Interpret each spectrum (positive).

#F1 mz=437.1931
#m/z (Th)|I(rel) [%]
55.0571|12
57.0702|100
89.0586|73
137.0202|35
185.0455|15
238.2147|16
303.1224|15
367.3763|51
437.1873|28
Tentative composition C24H30NaO6+. A better scan would help confirm this. Retention time: 7.9 min.

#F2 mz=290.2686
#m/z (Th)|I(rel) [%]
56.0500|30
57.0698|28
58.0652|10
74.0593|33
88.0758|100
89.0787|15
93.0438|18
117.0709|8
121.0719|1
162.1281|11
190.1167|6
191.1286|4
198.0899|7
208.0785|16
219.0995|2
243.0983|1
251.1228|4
Ion C16H36NO3+, likely [M+H]+ of C16H35NO3; structure open. A better scan would help confirm this. (p = 0.75). Retention time: 7.9 min.
Possible structures (probability): hydroxyhexadecanoate, CCCCCCCCCCCCCCC(O)C(=O)O as [M+NH4]+: 0.08; N,N-bis(2-hydroxyethyl)dodecan-1-amine oxide, CCCCCCCCCCCC[N+]([O-])(CCO)CCO as [M+H]+: 0.03; none of these: 0.89
Fragment ions: 88.0758 = C4H10NO+; 74.0593 = C3H8NO+; 58.0652 = C3H8N+; 57.0698 = C4H9+; 56.0500 = C3H6N+

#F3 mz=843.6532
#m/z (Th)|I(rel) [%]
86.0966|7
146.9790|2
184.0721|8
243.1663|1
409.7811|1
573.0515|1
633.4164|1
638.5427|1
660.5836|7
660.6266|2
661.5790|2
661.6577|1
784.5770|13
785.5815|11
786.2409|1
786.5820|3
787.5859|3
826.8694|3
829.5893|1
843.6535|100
Tentative composition C45H93N2NaO8P+. A better scan would help confirm this. (p = 0.84). Retention time: 7.9 min.
Fragment ions: 843.6535 = precursor; 785.5815 = C41H83N2NaO8P+ loss of C4H10; 86.0966 = C5H12N+

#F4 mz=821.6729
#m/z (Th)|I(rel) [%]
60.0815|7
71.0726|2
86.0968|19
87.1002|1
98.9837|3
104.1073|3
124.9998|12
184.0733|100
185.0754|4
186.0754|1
Tentative composition C45H94N2O8P+. (p = 0.79). Retention time: 7.9 min.
Fragment ions: 184.0733 = C5H15NO4P+; 124.9998 = C2H6O4P+; 86.0968 = C5H12N+; 60.0815 = C3H10N+

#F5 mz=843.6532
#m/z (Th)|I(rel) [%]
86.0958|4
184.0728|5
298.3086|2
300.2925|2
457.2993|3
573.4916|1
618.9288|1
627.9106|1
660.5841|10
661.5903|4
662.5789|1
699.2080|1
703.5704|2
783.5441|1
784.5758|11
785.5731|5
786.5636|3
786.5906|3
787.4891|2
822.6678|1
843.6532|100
Tentative composition C45H93N2NaO8P+. (p = 0.85). Retention time: 7.9 min.
Fragment ions: 843.6532 = precursor; 785.5731 = C41H83N2NaO8P+ loss of C4H10; 298.3086 = C19H40NO+; 86.0958 = C5H12N+

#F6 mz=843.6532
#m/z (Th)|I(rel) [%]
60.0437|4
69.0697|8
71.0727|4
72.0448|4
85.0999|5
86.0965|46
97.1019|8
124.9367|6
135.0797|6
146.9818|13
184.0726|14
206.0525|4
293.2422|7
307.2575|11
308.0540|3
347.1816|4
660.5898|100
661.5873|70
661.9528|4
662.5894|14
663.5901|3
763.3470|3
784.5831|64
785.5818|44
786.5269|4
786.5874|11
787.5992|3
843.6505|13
Ion C45H93N2NaO8P+, likely [M+Na]+ of C45H93N2O8P; structure open. (p = 0.84). Retention time: 7.9 min.
Fragment ions: 843.6505 = precursor; 785.5818 = C41H83N2NaO8P+ loss of C4H10; 784.5831 = C42H84NNaO8P+ loss of C3H9N; 307.2575 = C15H35N2O4+; 293.2422 = C14H33N2O4+; 146.9818 = C2H5NaO4P+; 135.0797 = C9H11O+; 97.1019 = C7H13+; 86.0965 = C5H12N+; 72.0448 = C3H6NO+; 69.0697 = C5H9+; 60.0437 = C2H6NO+

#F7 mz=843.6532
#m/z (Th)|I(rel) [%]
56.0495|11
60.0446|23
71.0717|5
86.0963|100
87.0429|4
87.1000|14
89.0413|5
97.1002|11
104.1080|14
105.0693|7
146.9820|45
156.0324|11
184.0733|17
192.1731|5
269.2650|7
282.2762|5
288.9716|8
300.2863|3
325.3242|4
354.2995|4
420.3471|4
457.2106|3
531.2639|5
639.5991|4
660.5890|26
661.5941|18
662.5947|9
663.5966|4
Ion C45H93N2NaO8P+, likely [M+Na]+ of C45H93N2O8P; structure open. (p = 0.75). Retention time: 7.9 min.
Fragment ions: 192.1731 = C11H23NNa+; 146.9820 = C2H5NaO4P+; 105.0693 = C8H9+; 97.1002 = C7H13+; 86.0963 = C5H12N+; 60.0446 = C2H6NO+; 56.0495 = C3H6N+

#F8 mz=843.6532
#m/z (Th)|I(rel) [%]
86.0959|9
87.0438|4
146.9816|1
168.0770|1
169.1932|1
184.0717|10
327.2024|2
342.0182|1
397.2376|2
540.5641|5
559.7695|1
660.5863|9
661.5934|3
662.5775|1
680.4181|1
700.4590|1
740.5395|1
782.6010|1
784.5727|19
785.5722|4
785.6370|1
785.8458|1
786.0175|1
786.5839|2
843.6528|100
Tentative composition C45H93N2NaO8P+. A better scan would help confirm this. (p = 0.84). Retention time: 7.9 min.
Fragment ions: 843.6528 = precursor; 785.6370 = C44H91NaO7P+ loss of CH2N2O; 782.6010 = C43H86NNaO7P+ loss of C2H7NO; 146.9816 = C2H5NaO4P+; 87.0438 = C4H7O2+; 86.0959 = C5H12N+

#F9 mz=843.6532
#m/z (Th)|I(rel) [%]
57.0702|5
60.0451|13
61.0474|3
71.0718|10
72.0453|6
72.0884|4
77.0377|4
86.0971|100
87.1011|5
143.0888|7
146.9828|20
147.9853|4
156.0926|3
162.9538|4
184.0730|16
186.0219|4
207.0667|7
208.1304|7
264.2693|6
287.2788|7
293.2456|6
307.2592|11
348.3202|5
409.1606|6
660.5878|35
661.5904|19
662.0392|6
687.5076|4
Ion C45H93N2NaO8P+, likely [M+Na]+ of C45H93N2O8P; structure open. (p = 0.76). Retention time: 7.9 min.
Fragment ions: 687.5076 = C35H73N2NaO7P+; 660.5878 = C40H79NNaO4+; 293.2456 = C17H34NaO2+; 264.2693 = C18H34N+; 208.1304 = C10H19NNaO2+; 162.9538 = C2N2O5P+; 86.0971 = C5H12N+; 77.0377 = C6H5+; 72.0453 = C3H6NO+; 60.0451 = C2H6NO+; 57.0702 = C4H9+

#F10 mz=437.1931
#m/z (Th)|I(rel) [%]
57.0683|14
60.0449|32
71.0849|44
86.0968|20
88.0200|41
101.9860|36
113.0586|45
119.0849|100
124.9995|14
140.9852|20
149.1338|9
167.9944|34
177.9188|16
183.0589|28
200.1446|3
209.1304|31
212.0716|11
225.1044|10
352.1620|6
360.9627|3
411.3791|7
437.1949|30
Small ions: 119.0849 C9H11+, 86.0968 C5H12N+, 71.0849 C5H11+, 60.0449 C2H6NO+. Often a marker: 86.0968 (leucine or isoleucine immonium); isomers are possible. Retention time: 7.9 min.

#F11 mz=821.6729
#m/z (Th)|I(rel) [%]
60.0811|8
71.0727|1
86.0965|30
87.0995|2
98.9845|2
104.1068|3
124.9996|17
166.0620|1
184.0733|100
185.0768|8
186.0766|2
Tentative composition C45H94N2O8P+. (p = 0.79). Retention time: 8.0 min.
Fragment ions: 184.0733 = C5H15NO4P+; 124.9996 = C2H6O4P+; 86.0965 = C5H12N+; 60.0811 = C3H10N+

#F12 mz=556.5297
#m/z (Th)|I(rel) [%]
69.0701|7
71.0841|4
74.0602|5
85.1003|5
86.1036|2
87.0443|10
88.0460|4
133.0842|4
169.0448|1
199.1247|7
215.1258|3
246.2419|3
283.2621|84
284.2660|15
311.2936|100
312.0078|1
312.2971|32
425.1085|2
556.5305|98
Tentative composition C34H70NO4+. (p = 0.87). Retention time: 8.0 min.
Fragment ions: 556.5305 = precursor; 311.2936 = C20H39O2+; 283.2621 = C18H35O2+; 87.0443 = C4H7O2+; 85.1003 = C6H13+; 69.0701 = C5H9+

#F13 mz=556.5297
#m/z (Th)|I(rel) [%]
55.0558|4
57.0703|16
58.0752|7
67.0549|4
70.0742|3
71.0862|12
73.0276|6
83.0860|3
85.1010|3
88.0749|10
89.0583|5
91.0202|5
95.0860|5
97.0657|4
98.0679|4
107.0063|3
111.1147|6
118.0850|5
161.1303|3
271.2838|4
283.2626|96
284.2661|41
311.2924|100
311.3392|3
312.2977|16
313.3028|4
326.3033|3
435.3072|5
Tentative composition C34H70NO4+. A better scan would help confirm this. Retention time: 8.0 min.

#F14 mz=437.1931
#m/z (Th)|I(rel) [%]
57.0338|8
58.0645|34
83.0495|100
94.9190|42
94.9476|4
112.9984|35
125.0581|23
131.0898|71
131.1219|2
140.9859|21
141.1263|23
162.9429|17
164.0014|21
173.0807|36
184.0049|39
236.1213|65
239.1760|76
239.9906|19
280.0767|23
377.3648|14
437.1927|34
Tentative composition C24H30NaO6+. A better scan would help confirm this. Retention time: 8.0 min.

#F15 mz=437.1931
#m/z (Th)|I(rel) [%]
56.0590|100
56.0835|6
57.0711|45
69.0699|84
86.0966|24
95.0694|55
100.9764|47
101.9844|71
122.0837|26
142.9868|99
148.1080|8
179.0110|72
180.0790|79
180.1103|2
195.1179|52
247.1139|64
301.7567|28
Small ions: 148.1080 C5H14N3O2+, 86.0966 C5H12N+, 69.0699 C5H9+. Often a marker: 86.0966 (leucine or isoleucine immonium); isomers are possible. Retention time: 8.0 min.

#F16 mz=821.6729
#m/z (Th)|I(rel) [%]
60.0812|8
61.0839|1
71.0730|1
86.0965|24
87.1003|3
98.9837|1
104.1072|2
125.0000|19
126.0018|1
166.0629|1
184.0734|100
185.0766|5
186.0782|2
Tentative composition C45H94N2O8P+. (p = 0.79). Retention time: 8.0 min.
Fragment ions: 184.0734 = C5H15NO4P+; 125.0000 = C2H6O4P+; 86.0965 = C5H12N+; 60.0812 = C3H10N+

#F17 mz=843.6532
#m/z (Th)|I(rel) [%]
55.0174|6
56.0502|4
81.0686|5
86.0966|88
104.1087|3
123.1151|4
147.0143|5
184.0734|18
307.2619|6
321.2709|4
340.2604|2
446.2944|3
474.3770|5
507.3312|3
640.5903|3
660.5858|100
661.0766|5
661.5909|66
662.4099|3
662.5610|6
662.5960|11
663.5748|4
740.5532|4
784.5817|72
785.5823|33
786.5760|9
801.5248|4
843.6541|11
Ion C45H93N2NaO8P+, likely [M+Na]+ of C45H93N2O8P; structure open. (p = 0.83). Retention time: 8.0 min.
Fragment ions: 843.6541 = precursor; 784.5817 = C42H84NNaO8P+ loss of C3H9N; 662.5610 = C39H78NNaO3P+; 86.0966 = C5H12N+; 56.0502 = C3H6N+; 55.0174 = C3H3O+

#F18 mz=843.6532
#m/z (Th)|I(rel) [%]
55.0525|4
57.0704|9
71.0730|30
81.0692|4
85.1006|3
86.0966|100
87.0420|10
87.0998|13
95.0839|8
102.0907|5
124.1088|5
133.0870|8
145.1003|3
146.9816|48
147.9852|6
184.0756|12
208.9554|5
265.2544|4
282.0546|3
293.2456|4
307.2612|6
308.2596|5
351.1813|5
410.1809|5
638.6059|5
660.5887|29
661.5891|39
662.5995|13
Ion C45H93N2NaO8P+, likely [M+Na]+ of C45H93N2O8P; structure open. (p = 0.77). Retention time: 8.0 min.
Fragment ions: 638.6059 = C40H80NO4+; 308.2596 = C19H34NO2+; 293.2456 = C17H34NaO2+; 184.0756 = C12H10NO+; 146.9816 = C2H5NaO4P+; 124.1088 = C6H15NNa+; 102.0907 = C5H12NO+; 86.0966 = C5H12N+; 57.0704 = C4H9+

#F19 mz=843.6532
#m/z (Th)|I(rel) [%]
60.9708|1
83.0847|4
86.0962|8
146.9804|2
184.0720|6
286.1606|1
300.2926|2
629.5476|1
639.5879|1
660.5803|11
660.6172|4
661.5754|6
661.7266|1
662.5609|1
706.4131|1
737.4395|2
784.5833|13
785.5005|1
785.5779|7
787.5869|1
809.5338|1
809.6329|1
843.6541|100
Ion C45H93N2NaO8P+, likely [M+Na]+ of C45H93N2O8P; structure open. A better scan would help confirm this. (p = 0.80). Retention time: 8.0 min.
Fragment ions: 843.6541 = precursor; 785.5779 = C41H83N2NaO8P+ loss of C4H10; 784.5833 = C42H84NNaO8P+ loss of C3H9N; 662.5609 = C39H78NNaO3P+; 184.0720 = C9H12O4+•; 86.0962 = C5H12N+; 83.0847 = C6H11+

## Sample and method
Sample origin: Tunicata
Acquired on: 6545 Q-TOF LC/MS
Preparation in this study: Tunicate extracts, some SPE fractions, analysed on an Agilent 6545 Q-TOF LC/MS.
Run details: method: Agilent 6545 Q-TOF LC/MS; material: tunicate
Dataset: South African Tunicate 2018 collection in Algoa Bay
